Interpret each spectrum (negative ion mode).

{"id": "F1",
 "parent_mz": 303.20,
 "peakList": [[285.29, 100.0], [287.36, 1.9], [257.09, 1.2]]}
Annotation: Ion formula probably C16H31O3S-. This scan alone may not settle the call. RT = 4077 s Collision energy 35.

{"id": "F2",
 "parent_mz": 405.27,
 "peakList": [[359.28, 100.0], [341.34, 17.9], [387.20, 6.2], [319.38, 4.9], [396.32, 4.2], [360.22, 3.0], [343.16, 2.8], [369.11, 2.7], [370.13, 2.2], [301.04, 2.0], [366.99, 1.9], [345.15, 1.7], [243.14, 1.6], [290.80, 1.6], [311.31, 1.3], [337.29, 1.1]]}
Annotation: Ion formula probably C21H41O5S-. The call may need more than this one scan. (p = 0.82). RT = 3988 s Collision energy 35.

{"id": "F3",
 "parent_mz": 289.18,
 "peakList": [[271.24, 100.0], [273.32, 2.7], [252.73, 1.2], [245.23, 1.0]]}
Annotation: Ion formula probably C15H29O3S-. This scan alone may not settle the call. RT = 3824 s Collision energy 35.

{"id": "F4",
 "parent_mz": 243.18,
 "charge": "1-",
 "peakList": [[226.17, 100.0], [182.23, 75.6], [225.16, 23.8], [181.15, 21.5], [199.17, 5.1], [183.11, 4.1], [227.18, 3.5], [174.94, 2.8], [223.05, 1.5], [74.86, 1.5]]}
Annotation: Ion formula probably C13H24NO3-. The selected precursor is its M+1 isotope peak. RT = 3740 s Collision energy 35.

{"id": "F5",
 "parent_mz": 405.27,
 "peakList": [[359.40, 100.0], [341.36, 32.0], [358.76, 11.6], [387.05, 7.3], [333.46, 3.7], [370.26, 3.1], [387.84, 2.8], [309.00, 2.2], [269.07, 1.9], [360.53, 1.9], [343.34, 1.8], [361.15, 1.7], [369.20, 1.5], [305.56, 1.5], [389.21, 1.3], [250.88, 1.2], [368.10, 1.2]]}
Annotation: Ion formula probably C21H41O5S-. The call may need more than this one scan. RT = 3902 s Collision energy 35.

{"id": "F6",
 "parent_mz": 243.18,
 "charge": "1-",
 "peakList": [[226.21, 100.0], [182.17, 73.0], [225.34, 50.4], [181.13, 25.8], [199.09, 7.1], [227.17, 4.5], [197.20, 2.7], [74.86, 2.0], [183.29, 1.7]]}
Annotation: Ion formula probably C13H24NO3-. The selected precursor is its M+1 isotope peak. RT = 3742 s Collision energy 35.

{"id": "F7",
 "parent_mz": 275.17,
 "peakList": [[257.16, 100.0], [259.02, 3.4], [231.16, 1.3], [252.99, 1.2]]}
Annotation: Ion formula probably C14H27O3S-. This scan alone may not settle the call. RT = 3643 s Collision energy 35.

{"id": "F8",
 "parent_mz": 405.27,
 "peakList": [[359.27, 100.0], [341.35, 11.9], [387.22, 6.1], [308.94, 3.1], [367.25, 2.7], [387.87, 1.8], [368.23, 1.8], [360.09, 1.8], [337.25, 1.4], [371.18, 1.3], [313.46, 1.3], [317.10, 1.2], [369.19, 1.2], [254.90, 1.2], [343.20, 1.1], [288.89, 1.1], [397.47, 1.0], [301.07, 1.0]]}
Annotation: Ion formula probably C21H41O5S-. The call may need more than this one scan. RT = 3785 s Collision energy 35.

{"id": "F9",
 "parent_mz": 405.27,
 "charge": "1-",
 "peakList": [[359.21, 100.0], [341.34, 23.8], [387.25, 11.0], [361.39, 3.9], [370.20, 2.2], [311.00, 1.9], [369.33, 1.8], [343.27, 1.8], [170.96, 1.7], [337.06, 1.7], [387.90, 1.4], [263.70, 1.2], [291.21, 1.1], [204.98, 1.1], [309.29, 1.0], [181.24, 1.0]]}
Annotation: Ion formula probably C21H41O5S-. The call may need more than this one scan. RT = 4011 s Collision energy 35.

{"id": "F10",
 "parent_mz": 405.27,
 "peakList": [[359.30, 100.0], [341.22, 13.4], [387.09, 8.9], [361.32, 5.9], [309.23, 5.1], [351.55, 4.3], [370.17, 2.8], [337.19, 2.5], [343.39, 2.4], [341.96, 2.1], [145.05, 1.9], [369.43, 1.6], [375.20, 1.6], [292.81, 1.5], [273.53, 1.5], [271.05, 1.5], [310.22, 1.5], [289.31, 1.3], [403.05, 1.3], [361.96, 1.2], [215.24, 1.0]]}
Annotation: Ion formula probably C21H41O5S-. The call may need more than this one scan. RT = 3491 s Collision energy 35.

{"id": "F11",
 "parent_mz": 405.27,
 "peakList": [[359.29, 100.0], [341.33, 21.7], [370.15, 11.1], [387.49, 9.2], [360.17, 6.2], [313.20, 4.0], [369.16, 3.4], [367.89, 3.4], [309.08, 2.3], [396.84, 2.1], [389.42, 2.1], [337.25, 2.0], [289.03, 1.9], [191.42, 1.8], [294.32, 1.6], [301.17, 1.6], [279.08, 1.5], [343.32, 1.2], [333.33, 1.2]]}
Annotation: Ion formula probably C21H41O5S-. The call may need more than this one scan. RT = 3701 s Collision energy 35.

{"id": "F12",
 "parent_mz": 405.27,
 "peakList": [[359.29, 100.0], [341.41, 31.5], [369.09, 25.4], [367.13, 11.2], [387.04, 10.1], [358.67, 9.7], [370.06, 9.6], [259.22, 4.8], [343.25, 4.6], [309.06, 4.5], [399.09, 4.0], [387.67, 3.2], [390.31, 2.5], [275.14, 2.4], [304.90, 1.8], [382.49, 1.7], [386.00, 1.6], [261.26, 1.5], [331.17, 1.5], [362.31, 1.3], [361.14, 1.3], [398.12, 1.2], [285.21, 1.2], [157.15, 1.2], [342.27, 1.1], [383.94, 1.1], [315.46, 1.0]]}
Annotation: Ion formula probably C21H41O5S-. The call may need more than this one scan. RT = 3753 s Collision energy 35.

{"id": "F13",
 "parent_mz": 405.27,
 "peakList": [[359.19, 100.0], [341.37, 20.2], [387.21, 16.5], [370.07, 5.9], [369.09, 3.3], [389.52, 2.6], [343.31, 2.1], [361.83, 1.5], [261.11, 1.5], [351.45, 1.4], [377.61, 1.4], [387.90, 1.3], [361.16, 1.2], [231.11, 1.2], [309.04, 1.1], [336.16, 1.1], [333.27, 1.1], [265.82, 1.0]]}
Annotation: Ion formula probably C21H41O5S-. The call may need more than this one scan. RT = 3931 s Collision energy 35.

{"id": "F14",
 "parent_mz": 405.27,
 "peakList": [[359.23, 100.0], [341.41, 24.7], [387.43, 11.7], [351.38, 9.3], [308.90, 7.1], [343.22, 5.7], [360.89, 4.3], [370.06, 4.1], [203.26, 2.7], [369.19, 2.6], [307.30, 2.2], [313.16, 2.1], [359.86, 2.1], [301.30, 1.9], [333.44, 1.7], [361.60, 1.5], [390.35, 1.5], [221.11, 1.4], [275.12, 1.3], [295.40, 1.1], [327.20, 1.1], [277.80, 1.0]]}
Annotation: Ion formula probably C21H41O5S-. The call may need more than this one scan. (p = 0.78). RT = 3845 s Collision energy 35.

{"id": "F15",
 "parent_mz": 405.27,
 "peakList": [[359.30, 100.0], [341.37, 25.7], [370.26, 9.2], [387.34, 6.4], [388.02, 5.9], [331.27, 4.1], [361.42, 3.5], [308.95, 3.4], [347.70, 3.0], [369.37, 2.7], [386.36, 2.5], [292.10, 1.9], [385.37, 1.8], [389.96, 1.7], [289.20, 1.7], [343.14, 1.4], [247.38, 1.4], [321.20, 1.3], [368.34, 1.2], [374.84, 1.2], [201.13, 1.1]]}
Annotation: Ion formula probably C21H41O5S-. The call may need more than this one scan. RT = 3649 s Collision energy 35.

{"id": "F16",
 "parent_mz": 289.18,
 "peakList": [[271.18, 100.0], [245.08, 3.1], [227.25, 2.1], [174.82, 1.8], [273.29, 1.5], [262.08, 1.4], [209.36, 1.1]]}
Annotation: Ion formula probably C15H29O3S-. This scan alone may not settle the call. RT = 3495 s Collision energy 35.

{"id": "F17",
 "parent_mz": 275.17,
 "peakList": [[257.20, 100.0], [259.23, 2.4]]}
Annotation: Ion formula probably C14H27O3S-. This scan alone may not settle the call. RT = 3647 s Collision energy 35.

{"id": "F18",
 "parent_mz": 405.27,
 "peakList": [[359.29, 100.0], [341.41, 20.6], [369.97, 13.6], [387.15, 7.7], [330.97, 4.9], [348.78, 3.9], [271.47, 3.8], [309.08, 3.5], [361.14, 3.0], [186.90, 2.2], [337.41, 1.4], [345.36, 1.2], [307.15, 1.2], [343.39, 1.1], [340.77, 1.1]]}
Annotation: Ion formula probably C21H41O5S-. The call may need more than this one scan. RT = 3597 s Collision energy 35.

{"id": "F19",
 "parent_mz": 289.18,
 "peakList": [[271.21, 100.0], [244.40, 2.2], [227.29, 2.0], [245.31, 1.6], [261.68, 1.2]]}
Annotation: Ion formula probably C15H29O3S-. This scan alone may not settle the call. RT = 3509 s Collision energy 35.

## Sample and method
MS platform: LTQ-FT (Thermo Fisher Scientific)
Run details: blank injection
Dataset: LC-MS analysis of parsley
Accession: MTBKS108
